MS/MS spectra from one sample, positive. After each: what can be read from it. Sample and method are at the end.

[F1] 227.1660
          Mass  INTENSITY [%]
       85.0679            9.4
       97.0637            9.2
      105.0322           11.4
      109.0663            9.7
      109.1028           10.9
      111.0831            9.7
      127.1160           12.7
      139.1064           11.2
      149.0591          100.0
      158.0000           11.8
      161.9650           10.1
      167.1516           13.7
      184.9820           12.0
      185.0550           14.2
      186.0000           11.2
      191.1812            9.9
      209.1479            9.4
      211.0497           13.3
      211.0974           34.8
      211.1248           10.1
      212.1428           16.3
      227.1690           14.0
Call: Tentative composition C13H23O3+. This spectrum alone may not be enough to confirm it. Much of the strong signal is not assigned to this ion. Eluted at 5.9 min.

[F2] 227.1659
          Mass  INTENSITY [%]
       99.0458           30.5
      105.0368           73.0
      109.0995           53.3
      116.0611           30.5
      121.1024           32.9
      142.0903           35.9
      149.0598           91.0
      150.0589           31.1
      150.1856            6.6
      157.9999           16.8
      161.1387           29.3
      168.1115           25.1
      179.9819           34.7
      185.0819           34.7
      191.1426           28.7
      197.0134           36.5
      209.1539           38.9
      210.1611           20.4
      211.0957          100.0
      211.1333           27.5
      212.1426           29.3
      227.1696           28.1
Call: Tentative composition C13H23O3+. This spectrum alone may not be enough to confirm it. Much of the strong signal is not assigned to this ion. Eluted at 5.9 min.

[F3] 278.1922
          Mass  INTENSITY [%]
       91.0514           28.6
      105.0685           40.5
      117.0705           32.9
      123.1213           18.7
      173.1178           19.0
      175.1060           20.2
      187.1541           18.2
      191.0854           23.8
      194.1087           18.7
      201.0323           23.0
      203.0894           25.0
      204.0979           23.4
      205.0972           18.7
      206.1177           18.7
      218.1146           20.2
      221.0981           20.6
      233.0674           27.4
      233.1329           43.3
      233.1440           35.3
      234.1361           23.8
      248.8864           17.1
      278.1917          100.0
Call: Precursor loses C2H7N to 233.1329. No formula scored well. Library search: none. Eluted at 5.9 min.

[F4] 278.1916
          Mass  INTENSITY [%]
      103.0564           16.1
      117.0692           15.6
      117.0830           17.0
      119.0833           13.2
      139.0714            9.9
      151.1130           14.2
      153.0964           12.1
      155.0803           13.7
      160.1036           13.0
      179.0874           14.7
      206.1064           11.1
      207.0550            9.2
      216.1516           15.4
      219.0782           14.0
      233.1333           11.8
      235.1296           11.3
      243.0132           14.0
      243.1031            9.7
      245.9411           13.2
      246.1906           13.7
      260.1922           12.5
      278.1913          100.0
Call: Precursor loses C2H7N to 233.1333. Low-mass fragments fit 117.0692 C9H9+. No formula scored well. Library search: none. Eluted at 5.9 min.

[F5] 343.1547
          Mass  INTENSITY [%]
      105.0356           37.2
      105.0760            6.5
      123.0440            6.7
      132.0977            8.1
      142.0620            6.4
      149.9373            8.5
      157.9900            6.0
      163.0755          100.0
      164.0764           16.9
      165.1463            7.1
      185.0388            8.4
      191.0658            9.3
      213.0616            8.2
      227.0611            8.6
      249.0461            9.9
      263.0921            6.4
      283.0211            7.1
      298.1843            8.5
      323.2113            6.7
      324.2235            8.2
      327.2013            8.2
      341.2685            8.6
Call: Likely Di(propylene glycol) dibenzoate, CC(COCC(C)OC(=O)c1ccccc1)OC(=O)c1ccccc1 or a close isomer (C20H22O5, [M+H]+). Confidence 0.74. Eluted at 6.0 min.
Assigned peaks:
- 163.0755: C10H11O2+ (loss of C10H12O3)
- 123.0440: C7H7O2+
Structure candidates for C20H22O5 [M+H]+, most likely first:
- Di(propylene glycol) dibenzoate, CC(COCC(C)OC(=O)c1ccccc1)OC(=O)c1ccccc1 43%
- 2-(2-benzoyloxypropoxy)propyl benzoate, CC(COC(=O)c1ccccc1)OCC(C)OC(=O)c1ccccc1 8%
- 3-(3-benzoyloxypropoxy)propyl benzoate, O=C(OCCCOCCCOC(=O)c1ccccc1)c1ccccc1 7%
- something else 42%

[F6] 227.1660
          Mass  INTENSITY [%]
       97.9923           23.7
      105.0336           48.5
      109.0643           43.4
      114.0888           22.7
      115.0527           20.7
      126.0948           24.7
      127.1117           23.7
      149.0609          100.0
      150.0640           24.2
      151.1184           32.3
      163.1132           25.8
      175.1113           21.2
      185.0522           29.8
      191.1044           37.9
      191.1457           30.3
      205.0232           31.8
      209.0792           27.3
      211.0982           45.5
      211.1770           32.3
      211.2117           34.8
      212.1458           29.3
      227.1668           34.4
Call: Tentative composition C13H23O3+. This spectrum alone may not be enough to confirm it. Much of the strong signal is not assigned to this ion. Eluted at 6.0 min.

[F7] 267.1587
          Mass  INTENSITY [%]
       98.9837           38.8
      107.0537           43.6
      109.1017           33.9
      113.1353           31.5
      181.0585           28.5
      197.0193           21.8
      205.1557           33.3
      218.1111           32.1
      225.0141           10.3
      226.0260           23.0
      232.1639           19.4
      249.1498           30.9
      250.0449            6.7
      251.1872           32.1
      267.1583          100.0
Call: Tentative composition C15H23O4+. This spectrum alone may not be enough to confirm it. Much of the strong signal is not assigned to this ion. Eluted at 6.0 min.

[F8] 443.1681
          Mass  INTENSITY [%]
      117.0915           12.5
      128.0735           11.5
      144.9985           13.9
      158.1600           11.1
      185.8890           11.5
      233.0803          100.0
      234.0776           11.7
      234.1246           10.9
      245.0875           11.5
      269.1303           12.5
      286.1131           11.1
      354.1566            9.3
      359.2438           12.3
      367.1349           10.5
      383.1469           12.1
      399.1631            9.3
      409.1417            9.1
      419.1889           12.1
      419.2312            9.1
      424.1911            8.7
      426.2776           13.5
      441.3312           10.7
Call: Tentative composition C22H28NaO8+. Confidence 0.81. Eluted at 6.0 min.
Assigned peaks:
- 367.1349: C16H24NaO8+ (loss of C6H4)
- 234.1246: C14H18O3+•
- 233.0803: C13H13O4+
- 117.0915: C6H13O2+

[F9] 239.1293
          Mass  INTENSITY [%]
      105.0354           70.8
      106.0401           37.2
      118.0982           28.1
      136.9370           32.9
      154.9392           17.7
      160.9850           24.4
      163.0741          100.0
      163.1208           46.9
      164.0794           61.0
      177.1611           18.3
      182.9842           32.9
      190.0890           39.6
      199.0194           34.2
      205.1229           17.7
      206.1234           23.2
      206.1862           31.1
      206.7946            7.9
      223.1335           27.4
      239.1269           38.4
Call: Tentative composition C13H19O4+. This scan alone may not settle the call. Much of the strong signal is not assigned to this ion. Eluted at 6.1 min.

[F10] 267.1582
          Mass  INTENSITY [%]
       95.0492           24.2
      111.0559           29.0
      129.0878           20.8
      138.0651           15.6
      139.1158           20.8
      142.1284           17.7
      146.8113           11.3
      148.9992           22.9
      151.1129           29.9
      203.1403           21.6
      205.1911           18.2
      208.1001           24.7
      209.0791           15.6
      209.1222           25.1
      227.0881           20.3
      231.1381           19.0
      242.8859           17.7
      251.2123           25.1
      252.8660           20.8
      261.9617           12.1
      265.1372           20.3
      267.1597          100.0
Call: Tentative composition C15H23O4+. This scan alone may not settle the call. Much of the strong signal is not assigned to this ion. Eluted at 6.3 min.

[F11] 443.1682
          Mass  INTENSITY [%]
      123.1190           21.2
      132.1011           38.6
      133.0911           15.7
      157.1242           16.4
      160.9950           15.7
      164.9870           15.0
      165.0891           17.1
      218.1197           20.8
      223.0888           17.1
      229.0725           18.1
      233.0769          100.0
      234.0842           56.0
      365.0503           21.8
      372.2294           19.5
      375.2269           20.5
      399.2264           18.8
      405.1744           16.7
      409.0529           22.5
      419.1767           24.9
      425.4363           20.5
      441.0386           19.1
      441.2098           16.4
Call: Tentative composition C22H28NaO8+. Much of the strong signal is not assigned to this ion. Eluted at 6.4 min.

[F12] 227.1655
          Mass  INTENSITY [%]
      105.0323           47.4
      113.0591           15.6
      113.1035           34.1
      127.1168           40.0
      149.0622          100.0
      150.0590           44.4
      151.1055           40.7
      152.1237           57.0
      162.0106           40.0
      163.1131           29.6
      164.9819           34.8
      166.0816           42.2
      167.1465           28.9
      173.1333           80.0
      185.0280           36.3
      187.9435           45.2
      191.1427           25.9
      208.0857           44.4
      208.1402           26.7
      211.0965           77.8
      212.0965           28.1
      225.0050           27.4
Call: Precursor loses 2 H2O to 191.1427, 3 H2O to 173.1333. No formula scored well. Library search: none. Eluted at 6.4 min.

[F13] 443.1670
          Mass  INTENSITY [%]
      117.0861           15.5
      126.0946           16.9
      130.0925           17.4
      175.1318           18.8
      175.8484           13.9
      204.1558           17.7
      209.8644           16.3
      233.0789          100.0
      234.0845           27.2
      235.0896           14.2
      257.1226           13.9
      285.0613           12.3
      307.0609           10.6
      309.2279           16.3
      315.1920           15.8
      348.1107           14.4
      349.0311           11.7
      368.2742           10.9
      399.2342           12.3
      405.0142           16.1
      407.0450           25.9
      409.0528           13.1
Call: Tentative composition C22H28NaO8+. Much of the strong signal is not assigned to this ion. Eluted at 6.4 min.

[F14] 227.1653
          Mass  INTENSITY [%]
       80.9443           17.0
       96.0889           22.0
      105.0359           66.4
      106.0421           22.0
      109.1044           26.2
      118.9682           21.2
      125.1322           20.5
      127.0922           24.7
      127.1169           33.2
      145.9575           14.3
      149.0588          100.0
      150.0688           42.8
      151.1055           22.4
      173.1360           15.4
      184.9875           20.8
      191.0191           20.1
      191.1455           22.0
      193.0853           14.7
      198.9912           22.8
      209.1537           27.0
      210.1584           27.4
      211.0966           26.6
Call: Tentative composition C13H23O3+. This spectrum alone may not be enough to confirm it. Much of the strong signal is not assigned to this ion. Eluted at 6.5 min.

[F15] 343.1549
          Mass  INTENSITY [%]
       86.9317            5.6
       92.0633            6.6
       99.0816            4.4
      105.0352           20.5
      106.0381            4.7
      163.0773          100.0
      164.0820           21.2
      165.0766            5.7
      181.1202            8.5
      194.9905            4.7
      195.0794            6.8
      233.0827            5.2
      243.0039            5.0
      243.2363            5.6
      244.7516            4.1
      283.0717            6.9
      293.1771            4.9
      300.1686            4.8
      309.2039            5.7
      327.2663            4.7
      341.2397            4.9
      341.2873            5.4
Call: Composition C20H23O5+; not identified further. Much of the strong signal is not assigned to this ion. Eluted at 6.6 min.

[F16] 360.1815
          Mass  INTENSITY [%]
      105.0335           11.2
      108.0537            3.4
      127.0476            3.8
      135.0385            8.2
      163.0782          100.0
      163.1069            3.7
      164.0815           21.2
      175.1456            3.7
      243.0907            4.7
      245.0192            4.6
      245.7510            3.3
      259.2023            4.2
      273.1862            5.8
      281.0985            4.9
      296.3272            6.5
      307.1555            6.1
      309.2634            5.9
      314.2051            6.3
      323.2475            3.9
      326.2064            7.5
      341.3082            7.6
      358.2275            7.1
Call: Composition C20H26NO5+; not identified further. This scan alone may not settle the call. Much of the strong signal is not assigned to this ion. Eluted at 6.6 min.

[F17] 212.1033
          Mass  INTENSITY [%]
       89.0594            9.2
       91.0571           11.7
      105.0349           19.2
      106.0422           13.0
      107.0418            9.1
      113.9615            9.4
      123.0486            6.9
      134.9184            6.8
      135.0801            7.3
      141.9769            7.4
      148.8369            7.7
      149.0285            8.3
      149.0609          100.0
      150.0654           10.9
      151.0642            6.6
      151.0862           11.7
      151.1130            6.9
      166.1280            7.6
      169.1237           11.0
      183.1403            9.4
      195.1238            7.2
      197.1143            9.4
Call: Low-mass fragments fit 151.0862 C8H11N2O+, 135.0801 C9H11O+, 89.0594 C4H9O2+. No formula scored well. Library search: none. Eluted at 6.6 min.

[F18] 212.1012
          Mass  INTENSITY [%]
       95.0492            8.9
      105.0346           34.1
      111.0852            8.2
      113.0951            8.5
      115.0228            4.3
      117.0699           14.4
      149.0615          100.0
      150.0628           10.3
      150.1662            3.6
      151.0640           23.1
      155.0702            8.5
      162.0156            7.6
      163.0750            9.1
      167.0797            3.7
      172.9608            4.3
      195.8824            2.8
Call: Low-mass fragments fit 155.0702 C8H11O3+, 95.0492 C6H7O+. No formula scored well. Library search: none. Eluted at 6.7 min.

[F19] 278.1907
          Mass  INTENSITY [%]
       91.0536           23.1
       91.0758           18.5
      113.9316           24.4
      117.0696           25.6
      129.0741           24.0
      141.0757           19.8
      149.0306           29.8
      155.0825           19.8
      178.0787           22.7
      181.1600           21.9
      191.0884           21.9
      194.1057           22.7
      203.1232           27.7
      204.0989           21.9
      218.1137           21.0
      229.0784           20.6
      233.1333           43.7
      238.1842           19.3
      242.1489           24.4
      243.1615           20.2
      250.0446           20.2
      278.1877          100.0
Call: Tentative composition C20H24N+. Much of the strong signal is not assigned to this ion. Eluted at 6.7 min.

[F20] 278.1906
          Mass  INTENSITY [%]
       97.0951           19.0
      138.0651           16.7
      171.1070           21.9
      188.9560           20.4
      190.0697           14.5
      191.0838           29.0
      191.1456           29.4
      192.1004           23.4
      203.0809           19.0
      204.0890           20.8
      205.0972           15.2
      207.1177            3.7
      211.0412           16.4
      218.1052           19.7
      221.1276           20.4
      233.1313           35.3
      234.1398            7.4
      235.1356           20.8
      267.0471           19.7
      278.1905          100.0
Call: Composition C20H24N+; not identified further. Much of the strong signal is not assigned to this ion. Eluted at 6.8 min.

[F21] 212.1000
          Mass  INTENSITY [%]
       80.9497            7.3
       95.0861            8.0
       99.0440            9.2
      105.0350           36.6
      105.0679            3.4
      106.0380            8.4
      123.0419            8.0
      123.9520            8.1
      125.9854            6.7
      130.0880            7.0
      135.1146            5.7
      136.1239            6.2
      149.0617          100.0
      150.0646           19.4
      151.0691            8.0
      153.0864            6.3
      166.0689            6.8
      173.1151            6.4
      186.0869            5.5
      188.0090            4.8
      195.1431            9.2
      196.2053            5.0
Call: Low-mass fragments fit 99.0440 C5H7O2+. No formula scored well. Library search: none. Eluted at 6.8 min.

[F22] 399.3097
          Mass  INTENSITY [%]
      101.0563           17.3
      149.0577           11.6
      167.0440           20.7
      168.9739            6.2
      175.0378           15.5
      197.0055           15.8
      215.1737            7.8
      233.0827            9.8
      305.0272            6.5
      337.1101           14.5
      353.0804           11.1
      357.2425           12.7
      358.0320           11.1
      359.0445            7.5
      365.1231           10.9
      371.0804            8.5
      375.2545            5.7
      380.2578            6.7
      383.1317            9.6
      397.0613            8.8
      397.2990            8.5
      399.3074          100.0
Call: Composition C21H44NaO5+; not identified further. This ion alone may not settle the call. Eluted at 6.9 min.

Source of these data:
Source: Homo sapiens
Acquired on: maXis
Preparation in this study: Swab samples analyzed by LC-MS on a C18 column in positive mode, maXis instrument.
Study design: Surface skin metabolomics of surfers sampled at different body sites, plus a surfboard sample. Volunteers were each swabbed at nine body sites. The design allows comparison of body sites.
Material: skin swab, navel
Method: C18 column, positive mode, maXis
Study: Surferbiome London
Tags: surferbiome, american gut
